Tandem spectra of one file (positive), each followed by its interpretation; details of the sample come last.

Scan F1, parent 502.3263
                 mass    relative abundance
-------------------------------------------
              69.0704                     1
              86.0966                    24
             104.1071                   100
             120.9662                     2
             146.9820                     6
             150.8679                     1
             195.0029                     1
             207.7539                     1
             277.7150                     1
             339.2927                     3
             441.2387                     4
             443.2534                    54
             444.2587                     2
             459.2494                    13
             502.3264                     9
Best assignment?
Ion C24H50NNaO6P+, likely [M+Na]+ of C24H50NO6P; structure open. Likely class: Glycerophospholipids. Estimated probability 0.99. tR 6.4 min.
Peak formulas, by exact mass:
86.0966 = C5H12N+
104.1071 = C5H14NO+
146.9820 = C2H5NaO4P+
443.2534 = C21H41NaO6P+ (loss of C3H9N)
502.3264 = C24H50NNaO6P+ precursor

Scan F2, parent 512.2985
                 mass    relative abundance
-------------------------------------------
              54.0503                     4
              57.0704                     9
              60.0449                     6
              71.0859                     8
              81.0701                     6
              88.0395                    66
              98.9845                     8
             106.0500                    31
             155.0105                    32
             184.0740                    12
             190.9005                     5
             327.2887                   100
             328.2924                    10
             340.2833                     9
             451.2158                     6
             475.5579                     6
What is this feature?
A weak lead: LPS 17:0, C23H46NO9P, [M+H]+. Estimated probability 0.57. tR 6.4 min.
Peak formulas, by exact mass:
57.0704 = C4H9+
60.0449 = C2H6NO+
71.0859 = C5H11+
81.0701 = C6H9+
88.0395 = C3H6NO2+
98.9845 = H4O4P+
106.0500 = C3H8NO3+
155.0105 = C3H8O5P+
184.0740 = C5H15NO4P+
327.2887 = C20H39O3+

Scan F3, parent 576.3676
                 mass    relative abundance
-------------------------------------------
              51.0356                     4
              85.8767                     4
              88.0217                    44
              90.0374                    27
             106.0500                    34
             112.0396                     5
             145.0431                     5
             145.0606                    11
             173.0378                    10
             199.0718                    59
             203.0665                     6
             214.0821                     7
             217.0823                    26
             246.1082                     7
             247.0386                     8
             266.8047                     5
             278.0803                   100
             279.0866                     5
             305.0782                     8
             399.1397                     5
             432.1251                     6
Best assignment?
Low-mass fragments fit 145.0606 C5H9N2O3+, 106.0500 C3H8NO3+. tR 6.4 min.

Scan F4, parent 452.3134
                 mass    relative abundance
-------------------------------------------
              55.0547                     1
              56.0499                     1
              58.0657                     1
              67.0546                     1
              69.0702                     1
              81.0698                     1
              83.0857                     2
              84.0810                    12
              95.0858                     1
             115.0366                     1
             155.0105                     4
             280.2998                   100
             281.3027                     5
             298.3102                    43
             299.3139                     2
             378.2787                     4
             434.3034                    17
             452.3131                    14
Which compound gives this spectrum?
A weak lead: LPE O-17:1, C22H46NO6P, [M+H]+. Estimated probability 0.64. tR 6.7 min.
Peak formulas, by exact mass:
84.0810 = C5H10N+
280.2998 = C19H38N+
298.3102 = C19H40NO+
434.3034 = C22H45NO5P+ (loss of H2O)
452.3131 = C22H47NO6P+ precursor

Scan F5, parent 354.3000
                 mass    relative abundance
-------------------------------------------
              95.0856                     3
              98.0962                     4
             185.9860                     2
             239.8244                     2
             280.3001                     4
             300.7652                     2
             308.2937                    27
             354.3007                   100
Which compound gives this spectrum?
Ion C21H40NO3+, likely [M+H]+ of C21H39NO3; structure open. tR 6.7 min.

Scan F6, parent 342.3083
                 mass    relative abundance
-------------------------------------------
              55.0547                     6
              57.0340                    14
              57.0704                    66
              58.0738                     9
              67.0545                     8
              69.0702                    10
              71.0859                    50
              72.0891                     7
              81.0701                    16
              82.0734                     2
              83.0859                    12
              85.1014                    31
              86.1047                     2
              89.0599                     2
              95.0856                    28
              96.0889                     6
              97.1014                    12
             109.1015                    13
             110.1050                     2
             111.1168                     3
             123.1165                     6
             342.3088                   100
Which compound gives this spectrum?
Best ion formula, uncertain: C21H41O3+. The selected precursor is its M+1 isotope peak. Estimated probability 0.71. tR 6.8 min.

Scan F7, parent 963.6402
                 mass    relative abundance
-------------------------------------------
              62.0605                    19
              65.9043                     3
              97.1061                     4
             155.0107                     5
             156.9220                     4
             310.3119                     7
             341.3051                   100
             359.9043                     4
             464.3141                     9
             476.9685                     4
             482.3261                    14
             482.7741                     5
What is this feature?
Best ion formula, uncertain: C46H97N2O14P2+. Estimated probability 0.89. tR 6.8 min.
Peak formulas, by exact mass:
62.0605 = C2H8NO+
155.0107 = C3H8O5P+
310.3119 = C20H40NO+
341.3051 = C21H41O3+
464.3141 = C23H47NO6P+

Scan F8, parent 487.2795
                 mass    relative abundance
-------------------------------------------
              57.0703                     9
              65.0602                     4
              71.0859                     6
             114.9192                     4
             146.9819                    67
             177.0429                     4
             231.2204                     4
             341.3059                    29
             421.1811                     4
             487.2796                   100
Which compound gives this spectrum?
Ion C23H45NaO7P+, likely [M+Na]+ of C23H45O7P; structure open. Likely class: Glycerophospholipids. Estimated probability 0.87. tR 6.8 min.
Peak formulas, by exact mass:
57.0703 = C4H9+
71.0859 = C5H11+
146.9819 = C2H5NaO4P+
341.3059 = C21H41O3+
487.2796 = C23H45NaO7P+ precursor
Candidates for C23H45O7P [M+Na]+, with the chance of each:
CCCCCCCCCCCCCCCCCC(=O)OCC(O)COP1(=O)OCCO1 (in silico), p=0.19
not listed, p=0.81

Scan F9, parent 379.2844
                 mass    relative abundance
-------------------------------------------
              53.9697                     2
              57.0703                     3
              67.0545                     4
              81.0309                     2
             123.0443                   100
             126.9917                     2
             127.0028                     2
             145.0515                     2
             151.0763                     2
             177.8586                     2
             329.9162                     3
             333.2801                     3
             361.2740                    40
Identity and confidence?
Composition C23H39O4+; not identified further. A better scan would help confirm this. Estimated probability 0.95. tR 6.9 min.
Peak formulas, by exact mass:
123.0443 = C7H7O2+
361.2740 = C23H37O3+ (loss of H2O)

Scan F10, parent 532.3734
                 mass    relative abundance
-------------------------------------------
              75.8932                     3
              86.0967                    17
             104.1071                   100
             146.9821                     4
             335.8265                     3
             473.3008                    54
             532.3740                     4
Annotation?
Probably LPC O-18:0, C26H56NO6P, as [M+Na]+. Estimated probability 0.84. tR 7.0 min.
Peak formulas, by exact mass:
86.0967 = C5H12N+
104.1071 = C5H14NO+
146.9821 = C2H5NaO4P+
473.3008 = C23H47NaO6P+ (loss of C3H9N)
532.3740 = C26H56NNaO6P+ precursor

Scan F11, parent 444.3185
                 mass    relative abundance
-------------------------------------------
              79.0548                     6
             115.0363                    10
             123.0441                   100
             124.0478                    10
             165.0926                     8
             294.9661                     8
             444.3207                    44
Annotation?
Low-mass fragments fit 123.0441 C7H7O2+, 79.0548 C6H7+. tR 7.1 min.

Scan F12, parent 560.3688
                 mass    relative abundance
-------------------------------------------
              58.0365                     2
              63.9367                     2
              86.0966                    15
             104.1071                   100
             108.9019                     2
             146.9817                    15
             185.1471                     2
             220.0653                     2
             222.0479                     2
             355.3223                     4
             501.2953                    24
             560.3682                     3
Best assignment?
Probably LPC 19:0, C27H56NO7P, as [M+Na]+. Estimated probability 0.89. tR 7.2 min.
Peak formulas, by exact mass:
86.0966 = C5H12N+
104.1071 = C5H14NO+
146.9817 = C2H5NaO4P+
501.2953 = C24H47NaO7P+ (loss of C3H9N)
560.3682 = C27H56NNaO7P+ precursor

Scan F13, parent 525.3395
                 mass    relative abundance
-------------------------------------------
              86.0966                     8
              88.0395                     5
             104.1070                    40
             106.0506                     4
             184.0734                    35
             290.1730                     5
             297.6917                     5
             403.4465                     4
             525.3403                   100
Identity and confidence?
Low-mass fragments fit 106.0506 C3H8NO3+, 104.1070 C5H14NO+, 88.0395 C3H6NO2+, 86.0966 C5H12N+. tR 7.2 min.

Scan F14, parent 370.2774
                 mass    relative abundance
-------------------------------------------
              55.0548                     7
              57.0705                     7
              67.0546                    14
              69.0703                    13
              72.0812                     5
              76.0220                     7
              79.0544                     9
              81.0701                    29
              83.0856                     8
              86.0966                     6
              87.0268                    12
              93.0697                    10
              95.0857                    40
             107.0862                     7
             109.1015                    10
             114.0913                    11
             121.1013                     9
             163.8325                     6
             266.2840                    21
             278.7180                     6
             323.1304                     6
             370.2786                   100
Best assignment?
Best ion formula, uncertain: C21H40NO2S+. Estimated probability 0.66. tR 7.2 min.
Peak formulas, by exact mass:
55.0548 = C4H7+
57.0705 = C4H9+
67.0546 = C5H7+
69.0703 = C5H9+
72.0812 = C4H10N+
76.0220 = C2H6NS+
79.0544 = C6H7+
81.0701 = C6H9+
83.0856 = C6H11+
86.0966 = C5H12N+
87.0268 = C4H7S+
93.0697 = C7H9+
95.0857 = C7H11+
107.0862 = C8H11+
109.1015 = C8H13+
114.0913 = C6H12NO+
121.1013 = C9H13+
266.2840 = C18H36N+
370.2786 = C21H40NO2S+ precursor
Candidates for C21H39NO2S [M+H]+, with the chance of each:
CCCCCCCCC=CCCCCCCCC1NC(C(=O)O)CS1 (in silico), p=0.16
not listed, p=0.84

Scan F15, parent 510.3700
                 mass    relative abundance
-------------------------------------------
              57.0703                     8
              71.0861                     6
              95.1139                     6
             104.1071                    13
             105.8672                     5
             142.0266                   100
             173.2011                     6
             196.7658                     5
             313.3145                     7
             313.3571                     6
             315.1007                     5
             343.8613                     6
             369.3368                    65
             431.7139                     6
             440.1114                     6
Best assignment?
Low-mass fragments fit 173.2011 C10H25N2+, 104.1071 C5H14NO+, 71.0861 C5H11+, 57.0703 C4H9+. tR 7.3 min.

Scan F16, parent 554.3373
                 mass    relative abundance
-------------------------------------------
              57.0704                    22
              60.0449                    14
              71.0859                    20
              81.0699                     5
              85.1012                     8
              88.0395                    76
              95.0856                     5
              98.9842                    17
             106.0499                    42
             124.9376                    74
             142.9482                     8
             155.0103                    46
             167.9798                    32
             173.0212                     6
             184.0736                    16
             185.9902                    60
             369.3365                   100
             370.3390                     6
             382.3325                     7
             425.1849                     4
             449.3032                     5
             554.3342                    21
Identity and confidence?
Low-mass fragments fit 106.0499 C3H8NO3+, 95.0856 C7H11+, 88.0395 C3H6NO2+, 85.1012 C6H13+, 71.0859 C5H11+, 60.0449 C2H6NO+, 57.0704 C4H9+. tR 7.4 min.

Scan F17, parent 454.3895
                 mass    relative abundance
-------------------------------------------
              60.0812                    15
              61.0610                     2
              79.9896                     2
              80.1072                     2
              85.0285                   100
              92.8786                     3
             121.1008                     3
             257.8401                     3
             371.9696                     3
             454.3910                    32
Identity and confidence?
Best ion formula, uncertain: C27H52NO4+. Estimated probability 0.72. tR 7.5 min.
Peak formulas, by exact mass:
60.0812 = C3H10N+
85.0285 = C4H5O2+
454.3910 = C27H52NO4+ precursor

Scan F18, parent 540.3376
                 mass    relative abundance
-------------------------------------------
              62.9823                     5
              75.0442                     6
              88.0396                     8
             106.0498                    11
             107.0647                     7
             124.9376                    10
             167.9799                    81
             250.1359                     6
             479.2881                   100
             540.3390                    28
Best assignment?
Low-mass fragments fit 106.0498 C3H8NO3+, 88.0396 C3H6NO2+, 75.0442 C3H7O2+. tR 7.6 min.

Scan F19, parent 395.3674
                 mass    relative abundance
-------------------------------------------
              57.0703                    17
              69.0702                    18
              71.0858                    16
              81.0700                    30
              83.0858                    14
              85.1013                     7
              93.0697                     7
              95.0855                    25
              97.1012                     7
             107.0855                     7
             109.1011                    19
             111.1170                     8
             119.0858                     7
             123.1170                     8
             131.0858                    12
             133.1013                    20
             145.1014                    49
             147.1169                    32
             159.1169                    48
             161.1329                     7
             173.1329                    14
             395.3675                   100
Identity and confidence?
Ion C29H47+, likely [M+H-2H2O]+ of C29H50O2; structure open. Estimated probability 0.85. tR 7.6 min.
Peak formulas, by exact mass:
57.0703 = C4H9+
69.0702 = C5H9+
71.0858 = C5H11+
81.0700 = C6H9+
83.0858 = C6H11+
85.1013 = C6H13+
93.0697 = C7H9+
95.0855 = C7H11+
97.1012 = C7H13+
107.0855 = C8H11+
109.1011 = C8H13+
111.1170 = C8H15+
119.0858 = C9H11+
123.1170 = C9H15+
131.0858 = C10H11+
133.1013 = C10H13+
145.1014 = C11H13+
147.1169 = C11H15+
159.1169 = C12H15+
161.1329 = C12H17+
173.1329 = C13H17+
395.3675 = C29H47+ precursor

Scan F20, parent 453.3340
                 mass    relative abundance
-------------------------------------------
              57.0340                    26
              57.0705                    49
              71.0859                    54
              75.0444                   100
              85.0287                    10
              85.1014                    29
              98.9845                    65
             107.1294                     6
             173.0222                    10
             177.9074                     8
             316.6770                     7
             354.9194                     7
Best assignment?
A weak lead: LPA O-20:0, C23H49O6P, [M+H]+. Estimated probability 0.59. tR 7.6 min.
Peak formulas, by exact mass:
57.0340 = C3H5O+
57.0705 = C4H9+
71.0859 = C5H11+
75.0444 = C3H7O2+
85.0287 = C4H5O2+
85.1014 = C6H13+
98.9845 = H4O4P+

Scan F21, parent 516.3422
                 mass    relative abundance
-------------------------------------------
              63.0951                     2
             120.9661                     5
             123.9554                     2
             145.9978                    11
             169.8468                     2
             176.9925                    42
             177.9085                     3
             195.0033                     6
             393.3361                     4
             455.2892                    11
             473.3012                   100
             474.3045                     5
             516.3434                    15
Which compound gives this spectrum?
Probably LPE O-20:1, C25H52NO6P, as [M+Na]+. Estimated probability 0.73. tR 7.6 min.
Peak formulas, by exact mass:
145.9978 = C2H6NNaO3P+
176.9925 = C3H7NaO5P+
195.0033 = C3H9NaO6P+
455.2892 = C23H45NaO5P+ (loss of C2H7NO)
473.3012 = C23H47NaO6P+ (loss of C2H5N)
516.3434 = C25H52NNaO6P+ precursor

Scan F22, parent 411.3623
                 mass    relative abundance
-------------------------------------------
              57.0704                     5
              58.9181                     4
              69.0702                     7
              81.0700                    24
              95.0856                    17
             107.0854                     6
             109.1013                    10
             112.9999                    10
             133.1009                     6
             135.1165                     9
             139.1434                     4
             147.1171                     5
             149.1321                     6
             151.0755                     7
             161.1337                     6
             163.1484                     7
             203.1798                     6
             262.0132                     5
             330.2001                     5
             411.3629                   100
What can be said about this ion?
Best ion formula, uncertain: C29H47O+. Estimated probability 0.82. tR 7.8 min.
Peak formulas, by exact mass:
57.0704 = C4H9+
69.0702 = C5H9+
81.0700 = C6H9+
95.0856 = C7H11+
107.0854 = C8H11+
109.1013 = C8H13+
133.1009 = C10H13+
135.1165 = C10H15+
147.1171 = C11H15+
149.1321 = C11H17+
163.1484 = C12H19+
203.1798 = C15H23+
411.3629 = C29H47O+ precursor

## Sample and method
Sample origin: Mus musculus
Acquired on: Q Exactive
Study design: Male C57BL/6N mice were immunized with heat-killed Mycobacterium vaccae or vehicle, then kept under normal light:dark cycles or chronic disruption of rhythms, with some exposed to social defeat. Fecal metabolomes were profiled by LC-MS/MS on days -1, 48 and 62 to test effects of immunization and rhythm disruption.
Run details: material: feces; strain: C57BL/6N; treatment: heat-killed Mycobacterium vaccae immunization (vs vehicle); time: day -1; method: C18 reverse phase, positive mode, Q Exactive; latitude and longitude as deposited: 40.10 N, 107.25 W; setting: normal light:dark cycle; social defeat: SD
Dataset: ONR Primary - Stool
